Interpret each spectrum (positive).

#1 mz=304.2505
111.116	616 (C8H15+)
113.059	38
199.170	999 (C12H23O2+)
216.202	104
258.240	114
285.277	448
285.285	120
304.250	62 (precursor)
Result: Tentatively 2,2,4-Trimethyl-1,3-pentadienol diisobutyrate, CC(C)C(=O)OCC(C)(C)C(OC(=O)C(C)C)C(C)C (C16H30O4, [M+NH4]+). RT 25.3 min.

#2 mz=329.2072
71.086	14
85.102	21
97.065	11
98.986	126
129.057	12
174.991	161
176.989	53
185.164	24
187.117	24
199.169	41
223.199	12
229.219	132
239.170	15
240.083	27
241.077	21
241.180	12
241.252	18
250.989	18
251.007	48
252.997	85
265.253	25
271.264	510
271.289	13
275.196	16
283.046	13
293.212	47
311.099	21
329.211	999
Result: Ion formula C19H30NaO3+; adduct and structure open. This ion alone may not settle the call. RT 23.0 min.

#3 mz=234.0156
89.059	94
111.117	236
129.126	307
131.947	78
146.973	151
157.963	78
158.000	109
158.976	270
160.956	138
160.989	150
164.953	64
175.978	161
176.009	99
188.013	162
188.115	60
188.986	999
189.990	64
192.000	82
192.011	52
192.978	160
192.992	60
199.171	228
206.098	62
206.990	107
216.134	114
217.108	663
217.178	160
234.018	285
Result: Likely inorganic or metal-containing ion. A better scan would help confirm this. RT 20.1 min.

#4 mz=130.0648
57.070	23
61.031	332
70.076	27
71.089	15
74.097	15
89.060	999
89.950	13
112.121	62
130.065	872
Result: Tentative composition C9H8N+. RT 21.8 min.

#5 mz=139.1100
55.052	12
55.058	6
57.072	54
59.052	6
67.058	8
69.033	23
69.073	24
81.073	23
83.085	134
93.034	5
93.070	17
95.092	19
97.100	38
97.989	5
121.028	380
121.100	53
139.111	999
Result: Likely formula C9H14O ([M+H]+, ion C9H15O+). RT 20.0 min.

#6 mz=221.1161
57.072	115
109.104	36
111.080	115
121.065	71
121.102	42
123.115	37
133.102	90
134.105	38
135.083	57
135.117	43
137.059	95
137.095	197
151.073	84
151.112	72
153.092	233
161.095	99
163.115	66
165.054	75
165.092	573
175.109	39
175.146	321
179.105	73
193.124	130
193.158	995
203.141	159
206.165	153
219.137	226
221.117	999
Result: Tentative composition C13H17O3+. May be an in-source fragment. RT 20.7 min.

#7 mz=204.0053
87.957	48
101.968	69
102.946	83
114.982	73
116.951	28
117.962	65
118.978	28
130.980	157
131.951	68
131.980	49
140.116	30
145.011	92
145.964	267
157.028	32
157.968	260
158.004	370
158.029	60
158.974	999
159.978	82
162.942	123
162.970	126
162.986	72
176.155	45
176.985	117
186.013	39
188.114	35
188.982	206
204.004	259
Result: Likely inorganic or metal-containing ion. RT 20.1 min.

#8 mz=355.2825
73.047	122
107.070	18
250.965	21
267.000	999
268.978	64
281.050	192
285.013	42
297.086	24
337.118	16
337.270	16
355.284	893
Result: Likely siloxane background ion. RT 22.7 min.

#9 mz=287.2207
55.056	74 (C4H7+)
57.071	25
69.070	105 (C5H9+)
71.088	37
83.086	46 (C6H11+)
89.057	47
111.116	999 (C8H15+)
113.057	24
113.067	30
139.147	177 (C10H19+)
157.010	42
157.098	125
171.003	201
171.082	87
185.117	15
199.168	531 (C12H23O2+ loss of C4H8O2)
199.212	47
227.053	50
227.148	33
227.182	84
227.190	50
229.008	168
245.183	52
246.070	52
269.187	100
269.198	55
269.215	55
269.230	82
Result: Tentatively 2,2,4-Trimethyl-1,3-pentadienol diisobutyrate, CC(C)C(=O)OCC(C)(C)C(OC(=O)C(C)C)C(C)C (C16H30O4, [M+H]+). RT 20.0 min.
Ranked candidates for C16H30O4 [M+H]+: 2,2,4-Trimethyl-1,3-pentadienol diisobutyrate, CC(C)C(=O)OCC(C)(C)C(OC(=O)C(C)C)C(C)C, p=58%; 2,4,4-trimethylpentane-1,3-diyl bis(2-methylpropanoate), CC(C)C(=O)OCC(C)C(OC(=O)C(C)C)C(C)(C)C, p=14%; none of these, p=28%

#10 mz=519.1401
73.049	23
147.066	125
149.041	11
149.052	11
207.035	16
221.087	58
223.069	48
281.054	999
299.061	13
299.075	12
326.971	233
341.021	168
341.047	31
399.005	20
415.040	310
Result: Likely siloxane background ion. RT 20.0 min.

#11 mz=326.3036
57.072	29
71.085	33
83.086	22
85.106	32
89.060	19
95.091	22
97.096	20
97.119	31
99.119	18
103.077	38
109.098	31
123.117	23
137.132	28
138.136	33
153.128	20
163.149	31
165.164	15
201.176	23
201.190	49
215.200	45 (C13H27O2+)
249.259	55 (C18H33+ loss of C2H7NO2)
267.258	26
267.273	179
268.272	23
285.280	999 (C18H37O2+ loss of C2H3N)
303.285	55
308.079	98
308.292	28
Result: Tentative composition C20H40NO2+. RT 25.3 min.
Ranked candidates for C20H36O2 [M+NH4]+: Sclareol, C=CC(C)(O)CCC1C(C)(O)CCC2C(C)(C)CCCC21C, p=22%; none of these, p=78%

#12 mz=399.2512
57.073	51
83.085	49 (C6H11+)
101.094	142 (C6H13O+ (*CCOCCCC))
143.010	43 (C2H8O5P+)
143.019	60
199.072	967 (C6H16O5P+)
199.109	40 (C7H20O4P+)
225.084	107
243.100	33
243.114	33
299.158	999
Result: Likely Tri(butoxyethyl)phosphate, CCCCOCCOP(=O)(OCCOCCCC)OCCOCCCC (C18H39O7P, [M+H]+). Likely class: Organic phosphoric acids and derivatives. RT 21.3 min.
Ranked candidates for C18H39O7P [M+H]+: Tri(butoxyethyl)phosphate, CCCCOCCOP(=O)(OCCOCCCC)OCCOCCCC, p=89%; none of these, p=11%

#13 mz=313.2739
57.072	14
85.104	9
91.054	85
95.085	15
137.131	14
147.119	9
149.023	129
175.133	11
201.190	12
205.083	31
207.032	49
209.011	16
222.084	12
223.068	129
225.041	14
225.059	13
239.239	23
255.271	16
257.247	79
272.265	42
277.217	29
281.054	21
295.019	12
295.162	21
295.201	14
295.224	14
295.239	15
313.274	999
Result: Tentative composition C19H37O3+. This ion alone may not settle the call. RT 23.2 min.

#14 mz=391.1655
57.073	9
71.085	14 (C5H11+)
149.023	307 (C8H5O3+)
151.039	12
167.033	40
207.027	29
208.029	7
209.029	17
216.050	7
219.145	16
223.069	46
224.069	9
225.044	12
225.062	23 (C11H10N2NaO2+)
279.158	71
283.048	45
283.062	20
321.185	25
325.055	11
331.219	151
332.217	51
332.232	10
335.226	13
355.077	19
358.072	6
358.096	6
373.241	9
391.166	999 (precursor)
Result: Tentative composition C21H24N2NaO4+. RT 20.6 min.

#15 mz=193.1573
59.050	8 (C3H7O+)
83.086	14 (C6H11+)
97.103	15 (C7H13+ loss of C6H8O)
98.971	10
105.070	15 (C8H9+ loss of C5H12O)
107.085	5 (C8H11+ loss of C5H10O)
109.101	16 (C8H13+ loss of C5H8O)
119.082	22
121.064	22 (C8H9O+ loss of C5H12)
123.042	22
127.004	11
131.934	23
133.103	6 (C10H13+ loss of C3H8O)
135.078	35
135.117	29 (C10H15+ loss of C3H6O)
147.115	6 (C11H15+ loss of C2H6O)
149.046	12
151.112	6 (C10H15O+ loss of C3H6)
151.950	34
161.096	38
165.052	6
175.114	7
175.148	129 (C13H19+ loss of H2O)
177.077	27
193.160	999 (precursor)
Result: Tentative composition C13H21O+. RT 20.0 min.
Ranked candidates for C13H20O [M+H]+: 1,4,4,7a-tetramethyl-2,4,5,7a-tetrahydro-1H-inden-2-ol, CC1C(O)C=C2C(C)(C)CC=CC21C, p=11%; 1,1,4a-trimethyl-2,3,4,5-tetrahydronaphthalen-2-ol, CC12CC=CC=C1C(C)(C)C(O)CC2, p=6%; 1-methyl-6-propan-2-yl-1,2,3,3a,5,7a-hexahydroinden-4-one, CC(C)C1=CC2C(C)CCC2C(=O)C1, p=5%; 1,7,7-trimethyl-3-propylidenebicyclo[2.2.1]heptan-2-one, CCC=C1C(=O)C2(C)CCC1C2(C)C, p=4%; none of these, p=74%

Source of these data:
Source: Aspergillus sydowii
Instrument: TripleTOF 5600
Sample: method: TripleTOF 5600+ positive, Phenyl-Hexyl nanoLC; material: culture supernatant; strain: EXF-12860; time: 4 days; treatment: 5.13 M NaCl
Title: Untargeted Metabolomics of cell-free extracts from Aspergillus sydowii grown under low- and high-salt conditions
